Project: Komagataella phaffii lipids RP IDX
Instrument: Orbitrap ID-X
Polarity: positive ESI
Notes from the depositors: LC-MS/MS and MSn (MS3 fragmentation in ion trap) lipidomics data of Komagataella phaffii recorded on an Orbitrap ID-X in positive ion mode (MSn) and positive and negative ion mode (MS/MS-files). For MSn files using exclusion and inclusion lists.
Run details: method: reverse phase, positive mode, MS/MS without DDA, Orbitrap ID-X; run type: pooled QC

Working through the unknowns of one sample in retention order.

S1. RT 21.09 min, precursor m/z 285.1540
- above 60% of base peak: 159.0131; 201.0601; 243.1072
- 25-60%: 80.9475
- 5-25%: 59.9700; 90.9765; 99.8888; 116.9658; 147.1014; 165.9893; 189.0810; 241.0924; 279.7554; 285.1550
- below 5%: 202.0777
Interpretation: Losses from the precursor: C3H6 to 243.1072. Low-mass fragments fit 147.1014 C7H15O3+. Formula: undetermined. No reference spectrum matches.

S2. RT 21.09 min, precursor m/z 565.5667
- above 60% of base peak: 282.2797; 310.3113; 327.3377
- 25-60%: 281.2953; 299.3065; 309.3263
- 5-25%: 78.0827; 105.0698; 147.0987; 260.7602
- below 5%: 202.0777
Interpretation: Ion formula C36H73N2O2+; adduct and structure open.

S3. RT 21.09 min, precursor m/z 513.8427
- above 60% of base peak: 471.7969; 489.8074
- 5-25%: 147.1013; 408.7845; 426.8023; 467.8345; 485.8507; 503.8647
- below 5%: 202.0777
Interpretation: Likely inorganic or metal-containing ion. (p = 0.80)

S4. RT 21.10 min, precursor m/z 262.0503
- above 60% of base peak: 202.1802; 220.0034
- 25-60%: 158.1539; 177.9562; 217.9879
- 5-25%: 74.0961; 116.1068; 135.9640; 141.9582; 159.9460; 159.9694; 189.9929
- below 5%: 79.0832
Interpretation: Losses from the precursor: C3H6 to 220.0034. Formula: undetermined. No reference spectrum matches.

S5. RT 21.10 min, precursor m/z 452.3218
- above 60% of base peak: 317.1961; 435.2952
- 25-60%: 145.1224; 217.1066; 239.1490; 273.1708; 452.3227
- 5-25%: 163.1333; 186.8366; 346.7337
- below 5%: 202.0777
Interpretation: Ion formula probably C22H46NO8+. (p = 0.84).
Peaks:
- 452.3227 C22H46NO8+ precursor
- 435.2952 C22H43O8+ (NH3 lost)
- 239.1490 C10H23O6+
- 217.1066 C10H17O5+
- 163.1333 C8H19O3+
- 145.1224 C8H17O2+

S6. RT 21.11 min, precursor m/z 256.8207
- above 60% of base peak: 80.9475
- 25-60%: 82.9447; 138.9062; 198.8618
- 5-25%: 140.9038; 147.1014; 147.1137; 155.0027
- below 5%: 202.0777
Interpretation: Likely inorganic or metal-containing ion. (p = 0.80)

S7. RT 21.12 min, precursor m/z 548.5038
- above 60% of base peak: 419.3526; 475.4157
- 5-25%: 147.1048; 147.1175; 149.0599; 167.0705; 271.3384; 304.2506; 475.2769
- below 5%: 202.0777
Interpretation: Ion formula C35H66NO3+; adduct and structure open.

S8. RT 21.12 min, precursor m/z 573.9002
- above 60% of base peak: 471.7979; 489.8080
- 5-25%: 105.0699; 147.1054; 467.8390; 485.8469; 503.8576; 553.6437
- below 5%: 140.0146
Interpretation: Likely inorganic or metal-containing ion. (p = 0.80)

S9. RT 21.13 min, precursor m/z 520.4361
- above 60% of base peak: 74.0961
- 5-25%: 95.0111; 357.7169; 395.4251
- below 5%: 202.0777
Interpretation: Ion formula probably C32H58NO4+. (p = 0.52).
Peaks:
- 395.4251 C27H55O+
- 74.0961 C4H12N+

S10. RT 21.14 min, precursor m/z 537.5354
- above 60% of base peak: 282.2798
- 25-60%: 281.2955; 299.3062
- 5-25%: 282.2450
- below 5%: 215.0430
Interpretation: Ion formula C34H69N2O2+; adduct and structure open.

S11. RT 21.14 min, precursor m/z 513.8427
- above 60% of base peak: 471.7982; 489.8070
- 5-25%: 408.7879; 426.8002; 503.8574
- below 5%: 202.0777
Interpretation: Likely inorganic or metal-containing ion. (p = 0.80)

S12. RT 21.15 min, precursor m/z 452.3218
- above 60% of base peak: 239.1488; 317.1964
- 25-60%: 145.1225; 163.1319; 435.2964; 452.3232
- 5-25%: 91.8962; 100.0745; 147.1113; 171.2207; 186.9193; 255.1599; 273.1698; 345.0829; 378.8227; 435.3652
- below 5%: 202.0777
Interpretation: Ion formula probably C22H46NO8+.

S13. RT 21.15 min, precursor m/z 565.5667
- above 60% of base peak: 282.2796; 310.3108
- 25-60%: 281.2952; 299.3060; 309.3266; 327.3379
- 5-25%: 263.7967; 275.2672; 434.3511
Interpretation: [M+H]+ of C36H72N2O2; probably N-[2-(hexadecanoylamino)ethyl]octadecanamide, CCCCCCCCCCCCCCCCCC(=O)NCCNC(=O)CCCCCCCCCCCCCCC or a near isomer. (p = 0.73).
Ranked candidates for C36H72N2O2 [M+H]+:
- N-[2-(hexadecanoylamino)ethyl]octadecanamide, CCCCCCCCCCCCCCCCCC(=O)NCCNC(=O)CCCCCCCCCCCCCCC 73%
- something else 27%
Peaks:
- 310.3108 C20H40NO+
- 309.3266 C20H41N2+
- 299.3060 C18H39N2O+
- 281.2952 C18H37N2+

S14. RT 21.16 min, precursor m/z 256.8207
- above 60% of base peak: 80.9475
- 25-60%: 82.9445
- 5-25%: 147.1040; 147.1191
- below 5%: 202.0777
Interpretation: Likely inorganic or metal-containing ion. (p = 0.65)

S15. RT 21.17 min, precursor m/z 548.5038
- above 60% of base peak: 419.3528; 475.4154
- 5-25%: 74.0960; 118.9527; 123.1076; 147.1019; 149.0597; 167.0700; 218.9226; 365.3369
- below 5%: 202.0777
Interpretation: Ion formula C35H66NO3+; adduct and structure open.
